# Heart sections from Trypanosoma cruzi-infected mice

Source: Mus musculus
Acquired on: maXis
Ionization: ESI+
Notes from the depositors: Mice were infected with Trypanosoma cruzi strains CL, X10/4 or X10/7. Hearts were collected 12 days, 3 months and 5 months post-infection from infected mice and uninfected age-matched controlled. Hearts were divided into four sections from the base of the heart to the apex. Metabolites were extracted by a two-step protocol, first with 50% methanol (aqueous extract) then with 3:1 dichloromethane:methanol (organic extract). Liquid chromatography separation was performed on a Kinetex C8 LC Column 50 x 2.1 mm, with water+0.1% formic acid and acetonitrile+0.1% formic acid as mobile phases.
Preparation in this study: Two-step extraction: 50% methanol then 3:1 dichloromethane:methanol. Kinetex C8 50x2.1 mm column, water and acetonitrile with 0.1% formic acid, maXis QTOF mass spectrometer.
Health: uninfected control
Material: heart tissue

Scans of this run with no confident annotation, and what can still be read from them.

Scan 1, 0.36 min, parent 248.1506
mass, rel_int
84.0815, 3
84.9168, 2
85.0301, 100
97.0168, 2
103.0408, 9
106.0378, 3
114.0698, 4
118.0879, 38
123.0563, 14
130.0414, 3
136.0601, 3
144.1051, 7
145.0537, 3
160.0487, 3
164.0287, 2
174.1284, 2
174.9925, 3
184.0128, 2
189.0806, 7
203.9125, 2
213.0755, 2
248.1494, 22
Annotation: Tentatively the lipid CAR 4:0;O (C11H21NO5, [M+H]+). Confidence 0.56.
Peaks: 248.1494 C11H22NO5+ (precursor) | 118.0879 C5H12NO2+ | 85.0301 C4H5O2+

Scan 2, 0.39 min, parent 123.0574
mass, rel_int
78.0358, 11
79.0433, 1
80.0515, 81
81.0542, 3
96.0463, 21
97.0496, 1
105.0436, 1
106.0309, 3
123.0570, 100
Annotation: Neutral losses: HCN to 96.0463, HNCO to 80.0515, CH3NO to 78.0358.

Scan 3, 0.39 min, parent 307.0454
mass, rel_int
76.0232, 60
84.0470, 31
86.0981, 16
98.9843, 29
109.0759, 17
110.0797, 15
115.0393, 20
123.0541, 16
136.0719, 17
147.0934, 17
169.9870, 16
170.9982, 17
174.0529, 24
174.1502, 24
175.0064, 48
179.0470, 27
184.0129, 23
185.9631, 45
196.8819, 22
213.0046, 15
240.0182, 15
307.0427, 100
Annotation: By mass alone: 86.0981 C5H12N+.

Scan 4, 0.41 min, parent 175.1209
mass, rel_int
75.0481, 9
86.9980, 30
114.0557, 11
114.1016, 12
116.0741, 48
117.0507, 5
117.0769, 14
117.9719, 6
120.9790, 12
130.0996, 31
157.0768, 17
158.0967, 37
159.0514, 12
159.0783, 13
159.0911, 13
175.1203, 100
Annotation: Best ion formula, uncertain: C6H15N4O2+. This scan alone may not settle the call.

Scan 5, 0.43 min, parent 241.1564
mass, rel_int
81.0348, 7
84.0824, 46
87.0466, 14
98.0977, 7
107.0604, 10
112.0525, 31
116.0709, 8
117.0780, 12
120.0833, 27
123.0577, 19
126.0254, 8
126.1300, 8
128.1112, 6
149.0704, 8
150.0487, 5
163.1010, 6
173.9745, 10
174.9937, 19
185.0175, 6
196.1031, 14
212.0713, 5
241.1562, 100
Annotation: Best ion formula, uncertain: C12H21N2O3+. This scan alone may not settle the call.

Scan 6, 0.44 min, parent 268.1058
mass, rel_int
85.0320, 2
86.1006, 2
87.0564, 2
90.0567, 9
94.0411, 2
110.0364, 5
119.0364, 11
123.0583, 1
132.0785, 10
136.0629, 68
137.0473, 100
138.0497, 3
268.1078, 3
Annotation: [M+H]+ of C10H13N5O4, probably Adenosine, Nc1ncnc2c1ncn2C1OC(CO)C(O)C1O. Confidence 0.81.
Possible structures for C10H13N5O4 [M+H]+ (probability): 0.81 Adenosine, Nc1ncnc2c1ncn2C1OC(CO)C(O)C1O | 0.19 other
Peaks: 136.0629 C5H6N5+ protonated adenine | 119.0364 C5H3N4+

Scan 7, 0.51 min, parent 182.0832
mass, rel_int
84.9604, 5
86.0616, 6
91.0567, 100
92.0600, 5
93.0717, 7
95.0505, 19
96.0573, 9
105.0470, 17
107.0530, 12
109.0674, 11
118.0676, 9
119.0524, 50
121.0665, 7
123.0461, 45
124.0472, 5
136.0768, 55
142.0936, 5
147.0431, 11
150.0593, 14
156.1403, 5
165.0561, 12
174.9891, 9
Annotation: Ion formula C9H12NO3+; adduct and structure open. This scan alone may not settle the call. Much of the strong signal is not assigned to this ion.

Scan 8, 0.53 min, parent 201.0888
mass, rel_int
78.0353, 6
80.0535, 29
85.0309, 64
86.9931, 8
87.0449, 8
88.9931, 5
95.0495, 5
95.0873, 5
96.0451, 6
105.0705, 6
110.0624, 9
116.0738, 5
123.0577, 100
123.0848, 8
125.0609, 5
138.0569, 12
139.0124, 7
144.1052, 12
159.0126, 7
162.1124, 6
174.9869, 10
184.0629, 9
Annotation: Best ion formula, uncertain: C8H13N2O4+. This scan alone may not settle the call. Much of the strong signal is not assigned to this ion.

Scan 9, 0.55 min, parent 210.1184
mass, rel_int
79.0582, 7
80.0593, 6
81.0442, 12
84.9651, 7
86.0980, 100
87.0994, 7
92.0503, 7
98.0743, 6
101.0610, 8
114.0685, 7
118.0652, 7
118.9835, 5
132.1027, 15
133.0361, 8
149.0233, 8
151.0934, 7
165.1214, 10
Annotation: By mass alone: 86.0980 C5H12N+.

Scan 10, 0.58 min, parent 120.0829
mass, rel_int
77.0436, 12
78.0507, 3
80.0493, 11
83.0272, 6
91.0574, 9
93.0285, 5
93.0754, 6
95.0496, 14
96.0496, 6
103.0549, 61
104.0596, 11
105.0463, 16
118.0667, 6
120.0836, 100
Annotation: Best ion formula, uncertain: C5H14NS+. This spectrum alone may not be enough to confirm it.

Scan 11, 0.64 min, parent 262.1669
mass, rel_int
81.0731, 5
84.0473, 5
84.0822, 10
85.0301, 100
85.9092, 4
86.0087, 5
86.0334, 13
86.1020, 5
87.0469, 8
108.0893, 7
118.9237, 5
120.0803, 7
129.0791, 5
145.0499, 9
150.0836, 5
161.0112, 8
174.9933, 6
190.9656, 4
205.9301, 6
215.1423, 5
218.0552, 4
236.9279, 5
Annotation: Best ion formula, uncertain: C12H24NO5+. Confidence 0.54.
Peaks: 145.0499 C6H9O4+ | 120.0803 C8H10N+ | 85.0301 C4H5O2+ | 84.0822 C5H10N+

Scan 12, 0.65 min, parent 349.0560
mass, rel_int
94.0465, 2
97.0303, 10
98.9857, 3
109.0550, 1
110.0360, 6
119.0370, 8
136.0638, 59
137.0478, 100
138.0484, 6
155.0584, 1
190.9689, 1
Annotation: Tentatively Inosine-5'-monophosphate, O=c1nc[nH]c2c1ncn2C1OC(COP(=O)(O)O)C(O)C1O (C10H13N4O8P, [M+H]+). Confidence 0.67.
Possible structures for C10H13N4O8P [M+H]+ (probability): 0.67 Inosine-5'-monophosphate, O=c1nc[nH]c2c1ncn2C1OC(COP(=O)(O)O)C(O)C1O | 0.33 other

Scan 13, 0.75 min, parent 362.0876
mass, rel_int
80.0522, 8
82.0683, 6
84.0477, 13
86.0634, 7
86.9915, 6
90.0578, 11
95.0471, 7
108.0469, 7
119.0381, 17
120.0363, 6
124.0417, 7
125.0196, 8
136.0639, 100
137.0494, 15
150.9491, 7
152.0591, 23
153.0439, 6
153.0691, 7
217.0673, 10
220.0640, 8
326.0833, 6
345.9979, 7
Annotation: Best ion formula, uncertain: C11H17N5O7P+. Confidence 0.66.
Possible structures for C11H16N5O7P [M+H]+ (probability): 0.34 COP(=O)(O)OCC1OC(n2cnc3c(N)ncnc32)C(O)C1O | 0.11 2'-O-methyladenosine 5'-monophosphate, COC1C(O)C(COP(=O)(O)O)OC1n1cnc2c(N)ncnc21 | 0.55 other
Peaks: 153.0691 C5H14O3P+

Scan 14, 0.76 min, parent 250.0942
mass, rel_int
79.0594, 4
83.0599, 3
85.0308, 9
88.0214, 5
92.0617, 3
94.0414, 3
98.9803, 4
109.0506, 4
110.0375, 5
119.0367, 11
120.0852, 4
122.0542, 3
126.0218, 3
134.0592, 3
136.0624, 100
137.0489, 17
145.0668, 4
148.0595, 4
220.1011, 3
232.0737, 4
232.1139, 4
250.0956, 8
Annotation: C10H12N5O3+; most likely C10H11N5O3 as [M+H]+. No structure assigned. This scan alone may not settle the call. Confidence 0.87.
Peaks: 250.0956 C10H12N5O3+ (precursor) | 136.0624 C5H6N5+ | 109.0506 C4H5N4+

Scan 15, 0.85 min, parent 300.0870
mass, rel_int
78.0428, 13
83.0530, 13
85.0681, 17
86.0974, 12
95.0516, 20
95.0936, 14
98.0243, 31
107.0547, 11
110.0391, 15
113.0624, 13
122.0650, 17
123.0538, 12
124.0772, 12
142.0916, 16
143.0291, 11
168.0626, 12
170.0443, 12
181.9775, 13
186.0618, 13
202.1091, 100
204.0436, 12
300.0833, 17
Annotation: C9H19NO8P+; most likely C9H18NO8P as [M+H]+. No structure assigned. Confidence 0.89.
Possible structures for C9H18NO8P [M+H]+ (probability): 0.47 Phosphopantothenic acid, CC(C)(COP(=O)(O)O)C(O)C(=O)NCCC(=O)O | 0.53 other
Peaks: 300.0833 C9H19NO8P+ (precursor) | 204.0436 C7H11NO4P+ (C2H8O4 lost) | 202.1091 C9H16NO4+ (H3PO4 lost) | 170.0443 C7H8NO4+ | 124.0772 C7H10NO+ | 98.0243 C4H4NO2+ | 86.0974 C5H12N+

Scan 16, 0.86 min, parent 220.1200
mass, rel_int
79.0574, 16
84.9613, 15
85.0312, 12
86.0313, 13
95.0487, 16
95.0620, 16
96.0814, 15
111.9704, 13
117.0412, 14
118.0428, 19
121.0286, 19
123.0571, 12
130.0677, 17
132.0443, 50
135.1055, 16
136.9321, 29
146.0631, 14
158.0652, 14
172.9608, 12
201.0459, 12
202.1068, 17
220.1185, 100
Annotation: Best ion formula, uncertain: C9H18NO5+. This scan alone may not settle the call.

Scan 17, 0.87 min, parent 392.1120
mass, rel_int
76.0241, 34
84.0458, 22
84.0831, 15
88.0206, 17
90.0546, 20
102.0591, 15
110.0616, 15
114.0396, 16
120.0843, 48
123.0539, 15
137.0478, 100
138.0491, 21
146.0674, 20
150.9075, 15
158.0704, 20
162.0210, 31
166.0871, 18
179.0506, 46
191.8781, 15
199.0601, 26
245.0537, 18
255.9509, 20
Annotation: By mass alone: 110.0616 C6H8NO+, 90.0546 C3H8NO2+, 84.0458 C4H6NO+.

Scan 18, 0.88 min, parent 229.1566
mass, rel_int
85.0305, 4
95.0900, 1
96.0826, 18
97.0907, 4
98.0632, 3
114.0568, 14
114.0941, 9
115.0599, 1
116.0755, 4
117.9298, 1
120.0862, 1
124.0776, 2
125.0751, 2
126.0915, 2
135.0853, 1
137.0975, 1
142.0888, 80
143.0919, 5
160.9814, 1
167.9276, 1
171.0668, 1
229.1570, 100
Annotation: Best ion formula, uncertain: C11H21N2O3+. This scan alone may not settle the call. Much of the strong signal is not assigned to this ion.

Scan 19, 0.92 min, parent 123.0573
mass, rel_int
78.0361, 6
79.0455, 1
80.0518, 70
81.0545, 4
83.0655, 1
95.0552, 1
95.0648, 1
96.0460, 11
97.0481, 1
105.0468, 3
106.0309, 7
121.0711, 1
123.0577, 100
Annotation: Neutral losses: HCN to 96.0460, HNCO to 80.0518. By mass alone: 96.0460 C5H6NO+.

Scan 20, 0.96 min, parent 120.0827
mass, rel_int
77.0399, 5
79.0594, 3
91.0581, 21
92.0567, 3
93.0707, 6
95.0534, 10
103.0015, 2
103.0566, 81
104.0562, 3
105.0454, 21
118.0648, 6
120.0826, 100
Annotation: Neutral losses: NH3 to 103.0566. By mass alone: 93.0707 C7H9+.

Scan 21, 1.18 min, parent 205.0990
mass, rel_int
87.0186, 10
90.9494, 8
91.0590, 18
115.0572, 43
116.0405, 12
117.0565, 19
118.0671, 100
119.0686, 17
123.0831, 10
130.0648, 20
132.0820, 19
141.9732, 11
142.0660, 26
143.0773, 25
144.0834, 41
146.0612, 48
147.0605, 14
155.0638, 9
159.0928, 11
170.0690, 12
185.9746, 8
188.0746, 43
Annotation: Ion formula C11H13N2O2+; adduct and structure open. This scan alone may not settle the call. Much of the strong signal is not assigned to this ion.

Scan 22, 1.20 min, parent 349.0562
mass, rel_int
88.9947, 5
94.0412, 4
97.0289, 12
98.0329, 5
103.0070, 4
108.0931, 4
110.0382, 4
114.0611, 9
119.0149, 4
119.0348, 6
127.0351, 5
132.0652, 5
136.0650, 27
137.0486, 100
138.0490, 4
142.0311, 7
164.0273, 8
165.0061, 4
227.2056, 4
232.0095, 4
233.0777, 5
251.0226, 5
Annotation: Tentatively Inosine-5'-monophosphate, O=c1nc[nH]c2c1ncn2C1OC(COP(=O)(O)O)C(O)C1O (C10H13N4O8P, [M+H]+). Confidence 0.63.
Possible structures for C10H13N4O8P [M+H]+ (probability): 0.63 Inosine-5'-monophosphate, O=c1nc[nH]c2c1ncn2C1OC(COP(=O)(O)O)C(O)C1O | 0.37 other
Peaks: 132.0652 C5H10NO3+ | 97.0289 C5H5O2+
